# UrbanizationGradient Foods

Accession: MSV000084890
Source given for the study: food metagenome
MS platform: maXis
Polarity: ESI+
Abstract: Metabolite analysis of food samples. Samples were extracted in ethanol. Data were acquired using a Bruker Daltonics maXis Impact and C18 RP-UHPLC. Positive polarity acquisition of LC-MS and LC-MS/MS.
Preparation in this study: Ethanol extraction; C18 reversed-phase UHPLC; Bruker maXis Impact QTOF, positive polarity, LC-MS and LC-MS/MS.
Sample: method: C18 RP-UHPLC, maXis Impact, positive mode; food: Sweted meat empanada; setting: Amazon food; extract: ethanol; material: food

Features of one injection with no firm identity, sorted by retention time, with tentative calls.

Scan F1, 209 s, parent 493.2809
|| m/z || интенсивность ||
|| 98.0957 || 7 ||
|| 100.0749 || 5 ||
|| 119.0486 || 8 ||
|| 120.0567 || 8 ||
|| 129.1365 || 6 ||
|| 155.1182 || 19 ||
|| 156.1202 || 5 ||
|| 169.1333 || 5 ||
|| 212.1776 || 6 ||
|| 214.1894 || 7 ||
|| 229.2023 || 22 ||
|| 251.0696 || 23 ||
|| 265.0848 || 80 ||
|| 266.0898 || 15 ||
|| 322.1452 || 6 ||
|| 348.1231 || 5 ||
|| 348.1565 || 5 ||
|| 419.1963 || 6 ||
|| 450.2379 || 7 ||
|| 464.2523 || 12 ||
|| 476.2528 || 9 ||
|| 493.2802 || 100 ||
[M+H]+ of C28H36N4O4; a weak lead is O=C1C2c3cc(ccc3OC2c2ccc(O)cc2)C2CC(O)=NCCCN1CCCCNCCCN2 or something close to it.
Annotated peaks: 98.0957 C6H12N+; 100.0749 C5H10NO+; 119.0486 C8H7O+; 155.1182 C8H15N2O+; 169.1333 C9H17N2O+; 229.2023 C11H25N4O+; 251.0696 C16H11O3+; 265.0848 C17H13O3+; 348.1231 C21H18NO4+ (C7H19N3 lost); 419.1963 C25H27N2O4+ (C3H10N2 lost); 450.2379 C26H32N3O4+ (C2H5N lost); 464.2523 C27H34N3O4+ (CH3N lost); 476.2528 C28H34N3O4+ (NH3 lost); 493.2802 C28H37N4O4+ precursor
Ranked candidates for C28H36N4O4 [M+H]+: O=C1C2c3cc(ccc3OC2c2ccc(O)cc2)C2CC(O)=NCCCN1CCCCNCCCN2 (0.35); O=C1CC2NCCCNCCCCN(CCCN1)C(=O)C=Cc1ccc(O)c(c1)Oc1ccc2cc1 (0.12); O=C1CC2NCCCNCCCCN(CCCN1)C(=O)C1c3c(cccc32)OC1c1ccc(O)cc1 (0.11); O=C1CC2NCCCCNCCCN(CCCN1)C(=O)C1c3cc2ccc3OC1c1ccc(O)cc1 (0.06); other (0.36)

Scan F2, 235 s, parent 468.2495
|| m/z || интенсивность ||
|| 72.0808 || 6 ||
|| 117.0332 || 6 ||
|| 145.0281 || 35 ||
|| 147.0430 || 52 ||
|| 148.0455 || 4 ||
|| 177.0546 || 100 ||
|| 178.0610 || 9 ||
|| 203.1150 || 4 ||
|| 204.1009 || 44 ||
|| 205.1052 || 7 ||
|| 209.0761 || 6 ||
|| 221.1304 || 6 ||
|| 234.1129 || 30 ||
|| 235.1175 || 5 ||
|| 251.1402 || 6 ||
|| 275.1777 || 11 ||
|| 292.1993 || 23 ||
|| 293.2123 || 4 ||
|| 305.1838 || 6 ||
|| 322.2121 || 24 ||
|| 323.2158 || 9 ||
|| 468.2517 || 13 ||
[M+H]+ of C26H33N3O5; a weak lead is COc1cc(C=CC(=O)NCCCCN(CCCN)C(=O)C=Cc2ccc(O)cc2)ccc1O or something close to it. Likely class: Cinnamic acids and derivatives.
Annotated peaks: 72.0808 C4H10N+; 117.0332 C8H5O+; 145.0281 C9H5O2+; 147.0430 C9H7O2+; 177.0546 C10H9O3+; 178.0610 C8H8N3O2+; 204.1009 C12H14NO2+; 234.1129 C13H16NO3+; 275.1777 C21H23+ (C5H11N3O5 lost); 293.2123 C18H29O3+ (C8H5N3O2 lost); 305.1838 C17H25N2O3+ (C9H9NO2 lost); 322.2121 C17H28N3O3+ (C9H6O2 lost); 468.2517 C26H34N3O5+ precursor
Ranked candidates for C26H33N3O5 [M+H]+: COc1cc(C=CC(=O)NCCCCN(CCCN)C(=O)C=Cc2ccc(O)cc2)ccc1O (0.12); COc1cc(C=CC(=O)NCCCCNCCCNC(=O)C=Cc2ccc(O)cc2)ccc1O (0.11); COc1cc(C=CC(=O)N(CCCCN)CCCNC(=O)C=Cc2ccc(O)cc2)ccc1O (0.10); COc1cc(C=CC(=O)NCCCNCCCCNC(=O)C=Cc2ccc(O)cc2)ccc1O (0.05); other (0.62)

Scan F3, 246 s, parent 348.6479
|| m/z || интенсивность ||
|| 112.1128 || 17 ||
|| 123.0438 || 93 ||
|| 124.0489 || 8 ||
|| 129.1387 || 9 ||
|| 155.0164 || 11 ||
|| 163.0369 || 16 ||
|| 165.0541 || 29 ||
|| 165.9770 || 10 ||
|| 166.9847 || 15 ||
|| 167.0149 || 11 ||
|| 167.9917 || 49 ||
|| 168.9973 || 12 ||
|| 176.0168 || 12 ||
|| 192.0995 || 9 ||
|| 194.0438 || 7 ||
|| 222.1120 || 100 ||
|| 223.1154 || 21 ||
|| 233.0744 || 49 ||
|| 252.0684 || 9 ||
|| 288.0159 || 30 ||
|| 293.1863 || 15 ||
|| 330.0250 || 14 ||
By mass alone: 129.1387 C7H17N2+, 112.1128 C7H14N+.

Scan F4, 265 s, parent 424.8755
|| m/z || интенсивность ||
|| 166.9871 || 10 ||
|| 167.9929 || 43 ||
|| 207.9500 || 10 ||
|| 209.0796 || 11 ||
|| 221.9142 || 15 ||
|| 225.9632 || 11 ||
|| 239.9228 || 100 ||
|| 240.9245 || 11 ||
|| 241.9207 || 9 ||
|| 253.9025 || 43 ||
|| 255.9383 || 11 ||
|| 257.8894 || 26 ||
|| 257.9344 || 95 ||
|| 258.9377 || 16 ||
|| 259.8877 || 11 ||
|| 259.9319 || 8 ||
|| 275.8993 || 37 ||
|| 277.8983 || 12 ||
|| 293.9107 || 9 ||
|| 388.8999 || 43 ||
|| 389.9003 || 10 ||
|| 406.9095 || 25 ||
Reads as inorganic or metal-containing ion.

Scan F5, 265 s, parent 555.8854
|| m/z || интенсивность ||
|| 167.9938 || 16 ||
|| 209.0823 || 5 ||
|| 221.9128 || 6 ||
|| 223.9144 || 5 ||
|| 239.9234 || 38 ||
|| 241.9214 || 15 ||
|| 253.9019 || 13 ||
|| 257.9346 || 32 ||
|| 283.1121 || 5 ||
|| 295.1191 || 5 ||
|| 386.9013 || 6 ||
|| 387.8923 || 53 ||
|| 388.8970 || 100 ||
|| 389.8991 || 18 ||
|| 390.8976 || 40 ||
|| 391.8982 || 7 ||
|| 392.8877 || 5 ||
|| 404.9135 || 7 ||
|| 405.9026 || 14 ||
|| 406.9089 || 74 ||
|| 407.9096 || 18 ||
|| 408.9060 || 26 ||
Reads as inorganic or metal-containing ion.

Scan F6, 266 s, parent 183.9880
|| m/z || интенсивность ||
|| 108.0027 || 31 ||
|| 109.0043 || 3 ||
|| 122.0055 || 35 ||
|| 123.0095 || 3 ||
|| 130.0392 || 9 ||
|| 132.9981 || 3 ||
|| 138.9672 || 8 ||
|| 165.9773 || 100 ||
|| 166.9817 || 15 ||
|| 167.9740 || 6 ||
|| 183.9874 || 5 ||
[M+H]+ of C7H5NOS2; best candidate, uncertain: 2-hydroxysulfanyl-1,3-benzothiazole, OSc1nc2ccccc2s1.
Annotated peaks: 108.0027 C6H4S+•; 122.0055 C6H4NS+ (CH2OS lost); 165.9773 C7H4NS2+ (H2O lost); 183.9874 C7H6NOS2+ precursor
Ranked candidates for C7H5NOS2 [M+H]+: 2-hydroxysulfanyl-1,3-benzothiazole, OSc1nc2ccccc2s1 (0.60); other (0.40)

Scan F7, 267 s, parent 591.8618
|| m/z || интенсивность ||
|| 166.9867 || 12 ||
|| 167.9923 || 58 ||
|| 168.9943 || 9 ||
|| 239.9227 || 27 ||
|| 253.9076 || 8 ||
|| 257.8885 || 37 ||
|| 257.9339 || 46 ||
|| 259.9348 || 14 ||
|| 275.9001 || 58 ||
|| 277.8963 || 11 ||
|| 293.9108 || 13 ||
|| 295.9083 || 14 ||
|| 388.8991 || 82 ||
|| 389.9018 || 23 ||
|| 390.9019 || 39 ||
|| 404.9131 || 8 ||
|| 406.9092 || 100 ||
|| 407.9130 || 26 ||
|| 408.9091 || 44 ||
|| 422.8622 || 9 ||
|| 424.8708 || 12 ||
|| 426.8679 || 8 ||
Reads as inorganic or metal-containing ion.

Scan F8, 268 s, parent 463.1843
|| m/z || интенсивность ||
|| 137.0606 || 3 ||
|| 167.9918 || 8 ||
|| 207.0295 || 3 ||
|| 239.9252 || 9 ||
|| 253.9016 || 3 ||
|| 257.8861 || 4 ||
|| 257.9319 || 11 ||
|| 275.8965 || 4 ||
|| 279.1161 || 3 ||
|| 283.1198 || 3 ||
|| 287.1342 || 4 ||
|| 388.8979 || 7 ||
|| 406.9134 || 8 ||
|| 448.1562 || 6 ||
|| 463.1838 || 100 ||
Composition C24H28N2NaO6+; not identified further. This ion alone may not settle the call.

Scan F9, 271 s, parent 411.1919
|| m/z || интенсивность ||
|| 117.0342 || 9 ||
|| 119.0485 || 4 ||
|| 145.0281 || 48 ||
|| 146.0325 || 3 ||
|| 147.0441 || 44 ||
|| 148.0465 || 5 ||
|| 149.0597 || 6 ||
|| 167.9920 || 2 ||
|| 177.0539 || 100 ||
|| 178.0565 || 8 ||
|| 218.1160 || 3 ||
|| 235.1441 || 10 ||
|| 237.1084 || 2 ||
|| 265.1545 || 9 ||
[M+H]+ of C23H26N2O5, probably COc1cc(C=CC(=O)NCCCCNC(=O)C=Cc2ccc(O)cc2)ccc1O. Likely class: Cinnamic acids and derivatives.
Annotated peaks: 117.0342 C8H5O+; 119.0485 C8H7O+; 145.0281 C9H5O2+; 147.0441 C9H7O2+ coumaroyl acylium; 149.0597 C9H9O2+; 177.0539 C10H9O3+ feruloyl acylium; 235.1441 C13H19N2O2+ (C10H8O3 lost); 265.1545 C14H21N2O3+ (C9H6O2 lost)
Ranked candidates for C23H26N2O5 [M+H]+: COc1cc(C=CC(=O)NCCCCNC(=O)C=Cc2ccc(O)cc2)ccc1O (0.72); Coumaroyl feruloylputrescine, COc1cc(C=CC(=O)N(CCCCN)C(=O)C=Cc2ccc(O)cc2)ccc1O (0.04); other (0.24)

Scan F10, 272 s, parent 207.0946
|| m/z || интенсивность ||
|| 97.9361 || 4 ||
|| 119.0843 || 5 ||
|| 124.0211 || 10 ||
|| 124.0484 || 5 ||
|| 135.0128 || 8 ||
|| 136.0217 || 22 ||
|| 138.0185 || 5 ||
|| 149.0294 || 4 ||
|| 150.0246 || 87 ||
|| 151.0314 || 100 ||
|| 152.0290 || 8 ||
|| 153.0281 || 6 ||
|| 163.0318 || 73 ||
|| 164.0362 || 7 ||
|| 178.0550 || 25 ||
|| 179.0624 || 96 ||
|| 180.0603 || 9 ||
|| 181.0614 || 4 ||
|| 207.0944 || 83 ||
[M+H]+ of C11H14N2S; best candidate, uncertain: N,N-diethyl-1,3-benzothiazol-2-amine, CCN(CC)c1nc2ccccc2s1. Likely class: Benzothiazoles.
Annotated peaks: 124.0211 C6H6NS+ (C5H9N lost); 136.0217 C7H6NS+ (C4H9N lost); 150.0246 C7H6N2S+•; 151.0314 C7H7N2S+ (C4H8 lost); 163.0318 C8H7N2S+ (C3H8 lost); 178.0550 C9H10N2S+•; 179.0624 C9H11N2S+ (C2H4 lost); 207.0944 C11H15N2S+ precursor
Ranked candidates for C11H14N2S [M+H]+: N,N-diethyl-1,3-benzothiazol-2-amine, CCN(CC)c1nc2ccccc2s1 (0.66); other (0.34)

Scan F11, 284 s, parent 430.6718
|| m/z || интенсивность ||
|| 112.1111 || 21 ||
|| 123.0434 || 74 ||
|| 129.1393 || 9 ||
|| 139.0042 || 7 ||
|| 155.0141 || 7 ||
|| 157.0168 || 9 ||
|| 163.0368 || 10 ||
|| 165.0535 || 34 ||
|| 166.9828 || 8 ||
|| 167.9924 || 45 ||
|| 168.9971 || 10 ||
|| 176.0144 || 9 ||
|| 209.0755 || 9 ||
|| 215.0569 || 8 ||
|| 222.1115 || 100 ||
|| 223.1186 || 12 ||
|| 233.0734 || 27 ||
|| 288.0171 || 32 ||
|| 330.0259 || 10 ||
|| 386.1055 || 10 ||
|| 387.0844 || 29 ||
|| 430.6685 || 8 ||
By mass alone: 129.1393 C7H17N2+, 112.1111 C7H14N+.

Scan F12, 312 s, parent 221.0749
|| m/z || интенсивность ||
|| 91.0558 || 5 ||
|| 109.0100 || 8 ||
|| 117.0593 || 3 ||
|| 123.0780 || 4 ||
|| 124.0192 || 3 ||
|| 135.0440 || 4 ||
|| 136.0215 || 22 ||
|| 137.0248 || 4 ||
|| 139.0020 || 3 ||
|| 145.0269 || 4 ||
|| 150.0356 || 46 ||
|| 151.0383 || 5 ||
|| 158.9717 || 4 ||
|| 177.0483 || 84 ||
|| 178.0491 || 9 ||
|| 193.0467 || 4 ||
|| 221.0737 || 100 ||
[M+H]+ of C11H12N2OS, probably 2-(4-Morpholinyl)benzothiazole, c1ccc2sc(N3CCOCC3)nc2c1. This scan alone may not settle the call.
Annotated peaks: 109.0100 C6H5S+ (C5H8N2O lost); 136.0215 C7H6NS+ (C4H7NO lost); 177.0483 C9H9N2S+ (C2H4O lost); 221.0737 C11H13N2OS+ precursor
Ranked candidates for C11H12N2OS [M+H]+: 2-(4-Morpholinyl)benzothiazole, c1ccc2sc(N3CCOCC3)nc2c1 (0.77); other (0.23)

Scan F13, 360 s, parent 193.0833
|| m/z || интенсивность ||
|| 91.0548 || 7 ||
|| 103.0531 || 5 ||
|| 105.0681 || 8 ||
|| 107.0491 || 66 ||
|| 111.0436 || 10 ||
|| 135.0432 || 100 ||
Ranked ion formulas (unconfirmed): C9H14NaO3+ (92% of fragment height).

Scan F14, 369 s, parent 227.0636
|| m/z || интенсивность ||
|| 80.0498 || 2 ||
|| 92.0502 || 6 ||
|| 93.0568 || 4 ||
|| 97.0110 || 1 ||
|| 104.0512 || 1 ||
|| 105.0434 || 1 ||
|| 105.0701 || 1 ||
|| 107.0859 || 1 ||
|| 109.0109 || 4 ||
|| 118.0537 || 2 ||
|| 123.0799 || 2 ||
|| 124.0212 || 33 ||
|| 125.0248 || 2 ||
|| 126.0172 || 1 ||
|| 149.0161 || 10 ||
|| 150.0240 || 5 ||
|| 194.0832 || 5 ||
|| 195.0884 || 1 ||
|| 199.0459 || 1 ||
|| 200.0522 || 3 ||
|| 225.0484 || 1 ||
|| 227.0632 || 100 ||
[M+H]+ of C13H10N2S; best candidate, uncertain: N-phenyl-1,3-benzothiazol-2-amine, c1ccc(Nc2nc3ccccc3s2)cc1. Likely class: Benzothiazoles.
Annotated peaks: 80.0498 C5H6N+ (C8H5NS lost); 92.0502 C6H6N+ (C7H5NS lost); 93.0568 C6H7N+•; 109.0109 C6H5S+ (C7H6N2 lost); 124.0212 C6H6NS+ (C7H5N lost); 149.0161 C7H5N2S+ (C6H6 lost); 150.0240 C7H6N2S+•; 194.0832 C13H10N2+•; 200.0522 C12H10NS+ (HCN lost); 227.0632 C13H11N2S+ precursor
Ranked candidates for C13H10N2S [M+H]+: N-phenyl-1,3-benzothiazol-2-amine, c1ccc(Nc2nc3ccccc3s2)cc1 (0.56); other (0.44)

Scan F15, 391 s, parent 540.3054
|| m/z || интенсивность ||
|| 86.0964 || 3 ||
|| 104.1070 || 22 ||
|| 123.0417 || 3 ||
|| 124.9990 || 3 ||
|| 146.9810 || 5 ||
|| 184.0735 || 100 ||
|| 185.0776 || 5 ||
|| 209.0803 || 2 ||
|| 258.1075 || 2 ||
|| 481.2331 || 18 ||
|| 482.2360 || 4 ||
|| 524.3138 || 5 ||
Tentative composition C26H48NNaO7P+.
Annotated peaks: 104.1070 C5H14NO+; 146.9810 C2H5NaO4P+; 481.2331 C23H39NaO7P+ (C3H9N lost)

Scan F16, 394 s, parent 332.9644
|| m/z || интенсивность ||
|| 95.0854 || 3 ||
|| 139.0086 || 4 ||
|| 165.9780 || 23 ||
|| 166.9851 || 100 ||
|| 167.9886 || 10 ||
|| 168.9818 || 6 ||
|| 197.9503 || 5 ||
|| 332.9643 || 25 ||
Reads as inorganic or metal-containing ion. This scan alone may not settle the call.

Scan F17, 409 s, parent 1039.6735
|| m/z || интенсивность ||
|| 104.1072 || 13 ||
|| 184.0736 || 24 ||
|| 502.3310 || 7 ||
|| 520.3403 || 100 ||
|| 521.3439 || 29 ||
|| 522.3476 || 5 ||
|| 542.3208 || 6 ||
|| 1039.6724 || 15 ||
Tentative composition C52H101N2O14P2+. Some main peaks are unassigned, so the spectrum may be mixed.

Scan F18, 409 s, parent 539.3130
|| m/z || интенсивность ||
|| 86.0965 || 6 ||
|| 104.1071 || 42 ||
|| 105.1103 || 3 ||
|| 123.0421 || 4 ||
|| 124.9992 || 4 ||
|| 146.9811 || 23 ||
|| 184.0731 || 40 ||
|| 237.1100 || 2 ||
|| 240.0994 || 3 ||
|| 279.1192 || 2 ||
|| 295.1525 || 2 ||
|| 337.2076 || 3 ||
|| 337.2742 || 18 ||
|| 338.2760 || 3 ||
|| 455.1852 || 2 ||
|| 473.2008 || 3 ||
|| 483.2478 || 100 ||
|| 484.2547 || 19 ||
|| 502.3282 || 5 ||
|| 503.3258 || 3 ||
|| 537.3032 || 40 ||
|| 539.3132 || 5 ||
Mass differences fit C4H8 to 483.2478. By mass alone: 104.1071 C5H14NO+, 86.0965 C5H12N+.

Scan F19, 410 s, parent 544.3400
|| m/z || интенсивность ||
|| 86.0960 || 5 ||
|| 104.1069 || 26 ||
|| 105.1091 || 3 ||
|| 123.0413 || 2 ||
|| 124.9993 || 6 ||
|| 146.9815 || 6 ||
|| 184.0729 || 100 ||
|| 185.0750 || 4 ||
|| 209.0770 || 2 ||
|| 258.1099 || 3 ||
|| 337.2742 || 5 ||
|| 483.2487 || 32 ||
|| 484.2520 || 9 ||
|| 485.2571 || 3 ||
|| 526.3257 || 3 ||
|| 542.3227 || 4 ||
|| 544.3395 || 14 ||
Probably LPC 20:4, C28H50NO7P, as [M+H]+.
Annotated peaks: 86.0960 C5H12N+; 104.1069 C5H14NO+; 124.9993 C2H6O4P+; 184.0729 C5H15NO4P+; 337.2742 C21H37O3+; 544.3395 C28H51NO7P+ precursor

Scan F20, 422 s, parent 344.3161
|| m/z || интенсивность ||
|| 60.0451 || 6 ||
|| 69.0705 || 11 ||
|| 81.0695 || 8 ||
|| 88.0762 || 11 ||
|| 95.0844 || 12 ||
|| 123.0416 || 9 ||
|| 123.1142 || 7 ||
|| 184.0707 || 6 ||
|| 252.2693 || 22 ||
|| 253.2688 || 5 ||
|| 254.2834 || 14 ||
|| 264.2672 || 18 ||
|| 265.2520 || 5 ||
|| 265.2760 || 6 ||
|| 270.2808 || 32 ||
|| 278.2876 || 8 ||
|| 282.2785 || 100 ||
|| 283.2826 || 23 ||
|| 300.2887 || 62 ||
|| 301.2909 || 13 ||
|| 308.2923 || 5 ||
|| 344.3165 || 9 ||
C20H42NO3+; most likely C20H41NO3 as [M+H]+. No structure assigned.
Annotated peaks: 60.0451 C2H6NO+; 69.0705 C5H9+; 81.0695 C6H9+; 88.0762 C4H10NO+; 95.0844 C7H11+; 252.2693 C17H34N+ (C3H8O3 lost); 254.2834 C17H36N+ (C3H6O3 lost); 264.2672 C18H34N+ (C2H8O3 lost); 265.2520 C18H33O+ (C2H9NO2 lost); 282.2785 C18H36NO+ (C2H6O2 lost); 300.2887 C18H38NO2+ (C2H4O lost); 344.3165 C20H42NO3+ precursor

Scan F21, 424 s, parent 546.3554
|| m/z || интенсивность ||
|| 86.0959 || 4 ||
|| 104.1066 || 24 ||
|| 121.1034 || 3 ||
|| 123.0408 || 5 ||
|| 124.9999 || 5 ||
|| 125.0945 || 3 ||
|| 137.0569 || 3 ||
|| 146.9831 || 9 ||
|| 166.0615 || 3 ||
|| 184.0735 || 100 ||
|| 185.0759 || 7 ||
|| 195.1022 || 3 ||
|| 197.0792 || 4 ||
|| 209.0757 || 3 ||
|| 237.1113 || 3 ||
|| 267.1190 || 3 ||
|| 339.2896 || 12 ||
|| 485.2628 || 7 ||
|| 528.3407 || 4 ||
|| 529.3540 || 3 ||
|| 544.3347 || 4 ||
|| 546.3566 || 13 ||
Probably LPC 20:3, C28H52NO7P, as [M+H]+.
Annotated peaks: 104.1066 C5H14NO+; 124.9999 C2H6O4P+; 146.9831 C4H4O4P+; 184.0735 C5H15NO4P+; 339.2896 C21H39O3+; 546.3566 C28H53NO7P+ precursor

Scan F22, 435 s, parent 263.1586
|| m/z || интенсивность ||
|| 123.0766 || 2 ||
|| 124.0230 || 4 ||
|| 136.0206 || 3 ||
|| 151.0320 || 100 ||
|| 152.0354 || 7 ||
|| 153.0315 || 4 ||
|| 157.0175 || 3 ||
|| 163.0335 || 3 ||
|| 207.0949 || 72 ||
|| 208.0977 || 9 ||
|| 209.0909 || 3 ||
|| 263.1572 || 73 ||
[M+H]+ of C15H22N2S; best candidate, uncertain: N,N-dibutyl-1,3-benzothiazol-2-amine, CCCCN(CCCC)c1nc2ccccc2s1. Likely class: Benzothiazoles.
Annotated peaks: 151.0320 C7H7N2S+ (C8H16 lost); 207.0949 C11H15N2S+ (C4H8 lost); 263.1572 C15H23N2S+ precursor
Ranked candidates for C15H22N2S [M+H]+: N,N-dibutyl-1,3-benzothiazol-2-amine, CCCCN(CCCC)c1nc2ccccc2s1 (0.52); N,N-bis(2-methylpropyl)-1,3-benzothiazol-2-amine, CC(C)CN(CC(C)C)c1nc2ccccc2s1 (0.04); other (0.44)
